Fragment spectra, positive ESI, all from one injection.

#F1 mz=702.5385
81.075;0.03
93.076;0.06
95.089;0.03
97.107;0.05
107.096;0.05
109.106;0.08
110.102;0.03
121.108;0.05
135.004;0.05
135.120;0.03
137.136;0.03
158.965;0.04
177.125;0.03
184.074;0.58 = C5H15NO4P+
185.070;0.04
247.245;0.05
265.255;0.04
266.253;0.03
266.287;0.08
279.270;0.11
308.289;0.06
313.237;0.03
313.273;0.14 = C19H37O3+
339.289;1.00 = C21H39O3+
340.260;0.03
340.292;0.24
341.287;0.03
356.073;0.04
361.161;0.03
364.256;0.13
365.257;0.04
390.281;0.05
392.287;0.04
411.202;0.04
561.531;0.04
562.522;0.03
Annotation: Composition C39H77NO7P+; not identified further. Class: Glycerophospholipids. A better scan would help confirm this. Confidence 0.94. Elutes at 9.8 min.

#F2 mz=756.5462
95.093;0.02
105.075;0.02
125.001;0.03
129.099;0.02
130.073;0.03
133.089;0.03
133.103;0.03
135.005;0.03
140.044;0.03
146.982;0.17
155.183;0.03
162.122;0.02
163.112;0.02
184.074;1.00 = C5H15NO4P+
185.076;0.07
185.133;0.03
191.065;0.02
203.175;0.04
278.137;0.02
295.106;0.02
311.197;0.03
361.282;0.07
362.277;0.07
392.292;0.05 = C20H43NO4P+
393.307;0.03
551.497;0.07
552.505;0.03
563.301;0.02
573.481;0.10
574.489;0.04
613.542;0.02
694.531;0.02
697.483;0.08 = C39H70O8P+ loss of C3H9N
698.479;0.04 = C38H69NO8P+ loss of C4H10
753.573;0.02
756.552;0.17 = C42H79NO8P+ (precursor)
Annotation: Likely formula C42H78NO8P ([M+H]+, ion C42H79NO8P+). Class: Glycerophospholipids. Confidence 0.85. Elutes at 9.8 min.

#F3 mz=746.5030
95.090;0.05
103.078;0.04
123.124;0.05
159.107;0.06
167.976;0.05
172.123;0.05
184.075;1.00 = C12H10NO+
185.074;0.16
187.132;0.06 = C10H19O3+
191.126;0.06
200.962;0.05
227.127;0.08
244.850;0.05
247.240;0.05
265.253;0.04 = C18H33O+
285.132;0.04
308.303;0.05
310.215;0.06
336.931;0.04
341.075;0.04 = C13H19NaO7P+
342.215;0.04
375.233;0.10 = C26H31O2+
377.226;0.07
413.264;0.08
441.211;0.05
500.481;0.04
603.537;0.37 = C39H71O4+
604.534;0.15
605.521;0.04
744.565;0.07
746.507;0.31 = C41H74NNaO7P+ (precursor)
Annotation: Best ion formula, uncertain: C41H74NNaO7P+. Confidence 0.56. Elutes at 9.8 min.

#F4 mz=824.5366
131.076;0.04
133.089;0.06
134.095;0.04
146.982;0.29
147.105;0.05
148.005;0.05
165.997;0.04 = C3H4NO7+
184.072;1.00 = C9H12O4+•
185.082;0.11
191.127;0.05 = C9H19O4+
208.004;0.05
242.154;0.04 = C16H20NO+
249.171;0.05
258.919;0.06
274.118;0.05
278.918;0.04
279.154;0.04
285.134;0.04 = C14H21O6+
329.195;0.05 = C17H29O6+
365.198;0.04
395.238;0.04 = C29H31O+
401.248;0.05 = C28H33O2+
403.230;0.04
421.212;0.04 = C23H34O5P+
441.941;0.07
485.239;0.05
688.464;0.04
697.487;0.07
756.553;0.21
757.548;0.15
762.543;0.05 = C44H77NO7P+ loss of CH2O3
763.481;0.05
764.569;0.04
765.428;0.04
774.488;0.04
822.572;0.07
Annotation: Best ion formula, uncertain: C45H79NO10P+. Class: Glycerophospholipids. Confidence 0.78. Elutes at 9.8 min.

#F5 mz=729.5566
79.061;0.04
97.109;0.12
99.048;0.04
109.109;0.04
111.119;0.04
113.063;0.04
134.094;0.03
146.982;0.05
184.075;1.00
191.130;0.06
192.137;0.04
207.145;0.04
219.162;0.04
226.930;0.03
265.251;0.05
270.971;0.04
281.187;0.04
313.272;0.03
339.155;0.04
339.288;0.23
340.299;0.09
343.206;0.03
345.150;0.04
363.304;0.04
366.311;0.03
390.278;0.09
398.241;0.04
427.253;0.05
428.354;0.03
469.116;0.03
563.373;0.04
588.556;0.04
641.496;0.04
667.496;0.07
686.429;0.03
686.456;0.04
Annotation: Best ion formula, uncertain: C41H79NO7P+. Elutes at 9.8 min.

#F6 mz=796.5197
89.050;0.05
132.986;0.06
146.982;0.06 = C2H5NaO4P+
147.117;0.05 = C11H15+
164.009;0.12 = C2H8NNaO4P+
177.096;0.05
184.073;1.00
185.076;0.05
185.995;0.04 = C6H5NO4P+
197.080;0.05 = C10H13O4+
200.953;0.05
210.875;0.05
218.211;0.04 = C12H28NO2+
225.074;0.04
311.008;0.05
325.159;0.05 = C24H21O+
339.123;0.04
341.232;0.04
349.215;0.05
352.206;0.06 = C26H26N+
365.028;0.04
417.142;0.05
423.227;0.04 = C21H37NaO5P+
435.005;0.04
489.293;0.04
571.526;0.05 = C42H67+
613.471;0.06 = C37H67NaO3P+
651.529;0.04
655.581;0.04
667.486;0.05
737.473;0.06
755.483;0.07
784.551;0.04
794.566;0.05
794.613;0.05
796.525;0.25 = C45H76NNaO7P+ (precursor)
Annotation: Best ion formula, uncertain: C45H76NNaO7P+. Class: Glycerophospholipids. Another ion of the same compound would help confirm this. Confidence 0.78. Elutes at 9.9 min.

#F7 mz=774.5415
86.103;0.08
89.064;0.11
97.071;0.06
103.084;0.06
133.106;0.07
143.007;0.06
146.004;0.06
146.990;0.05
159.135;0.06
163.988;0.07
164.011;0.35 = C4H7NO4P+
184.073;1.00 = C5H15NO4P+
185.078;0.07
191.066;0.14
191.125;0.07
194.089;0.07
195.001;0.06
203.191;0.06
235.134;0.10 = C14H19O3+
237.137;0.08
399.227;0.07
464.213;0.09
479.237;0.06
500.867;0.06
526.318;0.06
582.370;0.06
598.478;0.05
630.531;0.06
630.555;0.08
631.589;0.05
633.527;0.12 = C43H69O3+
731.499;0.16 = C43H72O7P+ loss of C2H5N
732.501;0.14
771.487;0.10
772.454;0.06
772.520;0.07
Annotation: Best ion formula, uncertain: C45H77NO7P+. A better scan would help confirm this. Confidence 0.71. Elutes at 10.0 min.

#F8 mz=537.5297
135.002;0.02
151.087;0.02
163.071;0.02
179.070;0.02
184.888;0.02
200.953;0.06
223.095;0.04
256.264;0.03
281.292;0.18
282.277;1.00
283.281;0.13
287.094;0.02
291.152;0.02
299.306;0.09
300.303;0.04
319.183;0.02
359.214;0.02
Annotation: Best ion formula, uncertain: C34H69N2O2+. A better scan would help confirm this. Elutes at 10.1 min.

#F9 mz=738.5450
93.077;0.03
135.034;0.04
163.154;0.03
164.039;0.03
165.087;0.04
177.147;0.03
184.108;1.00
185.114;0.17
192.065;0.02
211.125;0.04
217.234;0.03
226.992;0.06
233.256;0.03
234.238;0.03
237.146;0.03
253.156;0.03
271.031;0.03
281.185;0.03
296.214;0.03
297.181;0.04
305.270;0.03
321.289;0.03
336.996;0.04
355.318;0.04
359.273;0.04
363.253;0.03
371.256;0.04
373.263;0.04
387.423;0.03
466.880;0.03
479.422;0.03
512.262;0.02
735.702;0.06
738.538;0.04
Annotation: Best ion formula, uncertain: C40H77NNaO9+. Another ion of the same compound would help confirm this. Elutes at 10.3 min.

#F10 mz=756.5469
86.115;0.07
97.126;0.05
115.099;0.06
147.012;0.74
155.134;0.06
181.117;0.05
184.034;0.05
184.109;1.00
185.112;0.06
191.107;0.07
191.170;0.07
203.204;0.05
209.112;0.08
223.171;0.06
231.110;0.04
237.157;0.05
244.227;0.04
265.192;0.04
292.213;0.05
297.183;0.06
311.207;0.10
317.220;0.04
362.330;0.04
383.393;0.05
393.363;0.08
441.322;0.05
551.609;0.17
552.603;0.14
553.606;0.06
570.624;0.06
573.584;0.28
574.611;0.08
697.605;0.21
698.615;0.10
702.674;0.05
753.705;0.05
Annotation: Best ion formula, uncertain: C42H79NO8P+. A better scan would help confirm this. Elutes at 10.3 min.

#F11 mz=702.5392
119.114;0.06
165.116;0.06
171.135;0.05
178.116;0.05
184.109;1.00
191.138;0.05
203.025;0.05
226.991;0.07
245.024;0.06
296.214;0.06
312.315;0.06
313.222;0.05
313.334;0.10
339.351;0.72
340.352;0.22
341.246;0.05 = C16H38O5P+
363.969;0.06
364.319;0.11
377.226;0.07
401.307;0.06
415.299;0.05 = C23H44O4P+
430.989;0.09
445.004;0.05
497.318;0.06
561.630;0.17
564.482;0.05
698.528;0.05
699.669;0.07
Annotation: Composition C39H77NO7P+; not identified further. Class: Glycerophospholipids. A better scan would help confirm this. Confidence 0.95. Elutes at 10.3 min.

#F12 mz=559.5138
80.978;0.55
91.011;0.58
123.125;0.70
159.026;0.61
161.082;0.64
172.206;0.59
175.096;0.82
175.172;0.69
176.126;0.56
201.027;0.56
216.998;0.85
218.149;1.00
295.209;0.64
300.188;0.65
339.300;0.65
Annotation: Best ion formula, uncertain: C34H68N2NaO2+. Another ion of the same compound would help confirm this. Elutes at 10.6 min.

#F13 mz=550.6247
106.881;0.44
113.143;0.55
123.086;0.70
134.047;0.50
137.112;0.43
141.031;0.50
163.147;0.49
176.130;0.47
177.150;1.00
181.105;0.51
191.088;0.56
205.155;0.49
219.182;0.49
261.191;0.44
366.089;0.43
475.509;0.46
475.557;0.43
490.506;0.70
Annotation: Composition C38H80N+; not identified further. Elutes at 10.7 min.

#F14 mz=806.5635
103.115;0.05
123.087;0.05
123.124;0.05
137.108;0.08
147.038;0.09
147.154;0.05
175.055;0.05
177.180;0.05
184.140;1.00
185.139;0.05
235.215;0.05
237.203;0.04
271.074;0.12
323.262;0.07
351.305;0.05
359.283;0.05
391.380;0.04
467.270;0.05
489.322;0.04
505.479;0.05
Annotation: Best ion formula, uncertain: C46H81NO8P+. Some main peaks are unassigned, so the spectrum may be mixed. Elutes at 10.7 min.

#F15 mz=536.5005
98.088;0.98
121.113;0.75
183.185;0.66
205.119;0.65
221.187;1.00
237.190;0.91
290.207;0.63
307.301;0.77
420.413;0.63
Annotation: Best ion formula, uncertain: C34H66NO3+. A better scan would help confirm this. Some main peaks are unassigned, so the spectrum may be mixed. Elutes at 11.0 min.

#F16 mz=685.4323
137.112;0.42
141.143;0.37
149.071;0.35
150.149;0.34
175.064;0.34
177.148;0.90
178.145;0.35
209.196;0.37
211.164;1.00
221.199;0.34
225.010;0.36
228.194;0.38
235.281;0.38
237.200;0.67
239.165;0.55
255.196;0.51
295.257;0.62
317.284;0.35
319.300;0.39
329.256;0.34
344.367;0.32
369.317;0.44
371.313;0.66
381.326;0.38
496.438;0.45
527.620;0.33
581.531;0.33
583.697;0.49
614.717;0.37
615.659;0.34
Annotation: Best ion formula, uncertain: C42H63NaO4P+. Another ion of the same compound would help confirm this. Elutes at 11.9 min.

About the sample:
Species: Mus musculus
Mass spectrometer: maXis 4G
Treatment: taurocholic acid gavage
Material: gallbladder
Extract: methanol-water (7:3)
Study: Bile acids gavage experiment
MassIVE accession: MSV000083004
